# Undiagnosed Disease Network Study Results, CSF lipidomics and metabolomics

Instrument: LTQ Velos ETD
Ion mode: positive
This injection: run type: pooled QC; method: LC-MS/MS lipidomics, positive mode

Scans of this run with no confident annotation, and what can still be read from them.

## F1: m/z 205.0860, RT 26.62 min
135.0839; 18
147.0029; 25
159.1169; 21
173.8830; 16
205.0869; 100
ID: Tentative composition C12H13O3+. A better scan would help confirm this.

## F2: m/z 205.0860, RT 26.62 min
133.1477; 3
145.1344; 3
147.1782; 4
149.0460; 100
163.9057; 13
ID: Tentative composition C12H13O3+. A better scan would help confirm this. Some main peaks are unassigned, so the spectrum may be mixed.

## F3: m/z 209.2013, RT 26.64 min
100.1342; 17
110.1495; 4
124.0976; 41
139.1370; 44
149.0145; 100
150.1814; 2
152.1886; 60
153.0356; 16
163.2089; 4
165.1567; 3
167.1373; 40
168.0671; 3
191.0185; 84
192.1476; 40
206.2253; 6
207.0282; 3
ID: Tentative composition C13H25N2+. A better scan would help confirm this.

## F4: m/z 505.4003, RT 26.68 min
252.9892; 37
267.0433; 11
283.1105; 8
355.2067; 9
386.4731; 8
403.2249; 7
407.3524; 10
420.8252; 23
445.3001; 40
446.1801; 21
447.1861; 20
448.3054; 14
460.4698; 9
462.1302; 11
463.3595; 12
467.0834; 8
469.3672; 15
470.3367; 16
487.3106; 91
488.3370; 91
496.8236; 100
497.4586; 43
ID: Tentative composition C30H53N2O4+. A better scan would help confirm this.

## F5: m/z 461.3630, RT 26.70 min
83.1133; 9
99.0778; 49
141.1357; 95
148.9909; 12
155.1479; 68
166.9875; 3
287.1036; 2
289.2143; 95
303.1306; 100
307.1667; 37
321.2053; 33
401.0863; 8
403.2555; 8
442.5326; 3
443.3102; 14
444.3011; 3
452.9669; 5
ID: Tentative composition C29H49O4+. A better scan would help confirm this. Some main peaks are unassigned, so the spectrum may be mixed.

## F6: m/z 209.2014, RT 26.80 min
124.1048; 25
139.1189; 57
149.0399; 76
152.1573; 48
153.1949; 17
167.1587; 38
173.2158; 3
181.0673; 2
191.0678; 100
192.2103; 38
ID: Composition C13H25N2+; not identified further. A better scan would help confirm this.

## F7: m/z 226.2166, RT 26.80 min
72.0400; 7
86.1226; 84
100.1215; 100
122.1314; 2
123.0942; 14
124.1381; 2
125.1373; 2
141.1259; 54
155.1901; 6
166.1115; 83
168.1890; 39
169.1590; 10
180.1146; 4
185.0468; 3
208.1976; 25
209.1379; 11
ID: Tentative composition C14H28NO+. A better scan would help confirm this. Some main peaks are unassigned, so the spectrum may be mixed.

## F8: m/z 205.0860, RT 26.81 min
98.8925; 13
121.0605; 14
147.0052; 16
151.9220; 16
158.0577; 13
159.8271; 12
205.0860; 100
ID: Tentative composition C12H13O3+.

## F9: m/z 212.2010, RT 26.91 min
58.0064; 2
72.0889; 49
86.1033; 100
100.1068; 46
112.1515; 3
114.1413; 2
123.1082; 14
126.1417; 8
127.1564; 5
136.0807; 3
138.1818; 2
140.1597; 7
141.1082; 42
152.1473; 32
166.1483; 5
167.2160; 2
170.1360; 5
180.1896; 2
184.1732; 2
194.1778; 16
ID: Tentative composition C13H26NO+. Some main peaks are unassigned, so the spectrum may be mixed.

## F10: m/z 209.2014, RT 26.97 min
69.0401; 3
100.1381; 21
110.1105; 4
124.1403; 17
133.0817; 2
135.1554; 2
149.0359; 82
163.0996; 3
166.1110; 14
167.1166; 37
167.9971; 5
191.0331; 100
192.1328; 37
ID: Composition C13H25N2+; not identified further. A better scan would help confirm this.

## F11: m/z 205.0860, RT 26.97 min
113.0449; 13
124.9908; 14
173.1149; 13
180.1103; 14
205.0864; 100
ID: Tentative composition C12H13O3+.

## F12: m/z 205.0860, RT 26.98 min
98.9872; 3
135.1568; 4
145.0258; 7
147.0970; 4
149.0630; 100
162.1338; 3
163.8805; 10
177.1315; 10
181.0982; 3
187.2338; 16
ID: Tentative composition C12H13O3+. A better scan would help confirm this. Some main peaks are unassigned, so the spectrum may be mixed.

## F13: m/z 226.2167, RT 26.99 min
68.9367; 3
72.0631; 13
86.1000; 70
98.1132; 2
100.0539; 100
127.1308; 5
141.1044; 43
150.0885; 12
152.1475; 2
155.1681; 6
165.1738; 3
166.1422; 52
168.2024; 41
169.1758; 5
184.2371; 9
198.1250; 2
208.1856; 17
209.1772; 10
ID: Tentative composition C14H28NO+. A better scan would help confirm this. Some main peaks are unassigned, so the spectrum may be mixed.

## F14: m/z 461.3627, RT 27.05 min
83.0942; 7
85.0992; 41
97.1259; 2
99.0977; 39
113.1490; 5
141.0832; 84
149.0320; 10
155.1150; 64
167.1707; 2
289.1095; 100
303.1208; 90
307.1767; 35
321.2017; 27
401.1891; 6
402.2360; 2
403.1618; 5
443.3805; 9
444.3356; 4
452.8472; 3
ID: Tentative composition C29H49O4+. This ion alone may not settle the call. Some main peaks are unassigned, so the spectrum may be mixed.

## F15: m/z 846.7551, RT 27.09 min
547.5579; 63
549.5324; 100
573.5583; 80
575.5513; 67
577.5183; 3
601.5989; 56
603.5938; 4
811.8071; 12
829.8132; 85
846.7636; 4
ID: Tentative composition C53H100NO6+.

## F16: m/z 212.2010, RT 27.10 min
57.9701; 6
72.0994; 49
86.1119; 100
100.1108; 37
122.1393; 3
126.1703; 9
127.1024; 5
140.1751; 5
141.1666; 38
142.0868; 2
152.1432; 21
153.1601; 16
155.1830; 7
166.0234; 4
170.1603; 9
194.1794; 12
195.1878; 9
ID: Tentative composition C13H26NO+. Some main peaks are unassigned, so the spectrum may be mixed.

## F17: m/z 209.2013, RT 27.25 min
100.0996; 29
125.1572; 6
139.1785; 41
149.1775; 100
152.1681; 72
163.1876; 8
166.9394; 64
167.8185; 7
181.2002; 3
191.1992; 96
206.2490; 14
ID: Tentative composition C13H25N2+. A better scan would help confirm this.

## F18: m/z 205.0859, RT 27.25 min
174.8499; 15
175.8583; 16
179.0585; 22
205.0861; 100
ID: Tentative composition C12H13O3+.

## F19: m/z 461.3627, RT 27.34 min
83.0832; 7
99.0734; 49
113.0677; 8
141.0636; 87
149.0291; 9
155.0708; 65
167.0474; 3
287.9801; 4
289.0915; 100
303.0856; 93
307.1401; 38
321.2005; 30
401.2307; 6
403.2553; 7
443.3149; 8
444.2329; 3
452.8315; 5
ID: Tentative composition C29H49O4+. Some main peaks are unassigned, so the spectrum may be mixed.

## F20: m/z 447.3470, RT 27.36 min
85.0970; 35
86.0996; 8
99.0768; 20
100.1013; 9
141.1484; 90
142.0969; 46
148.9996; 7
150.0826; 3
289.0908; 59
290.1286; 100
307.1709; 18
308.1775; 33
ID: Tentative composition C28H47O4+. A better scan would help confirm this. Some main peaks are unassigned, so the spectrum may be mixed.

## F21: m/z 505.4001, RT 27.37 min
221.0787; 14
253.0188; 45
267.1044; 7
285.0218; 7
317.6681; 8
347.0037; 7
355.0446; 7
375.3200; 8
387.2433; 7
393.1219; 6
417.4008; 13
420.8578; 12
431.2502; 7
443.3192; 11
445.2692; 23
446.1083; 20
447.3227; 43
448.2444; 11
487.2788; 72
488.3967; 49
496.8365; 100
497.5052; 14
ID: Tentative composition C30H53N2O4+. A better scan would help confirm this.

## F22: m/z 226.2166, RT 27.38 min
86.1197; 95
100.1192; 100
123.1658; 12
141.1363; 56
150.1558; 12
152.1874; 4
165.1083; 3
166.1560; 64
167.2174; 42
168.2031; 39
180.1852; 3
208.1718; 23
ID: Tentative composition C14H28NO+. A better scan would help confirm this. Some main peaks are unassigned, so the spectrum may be mixed.
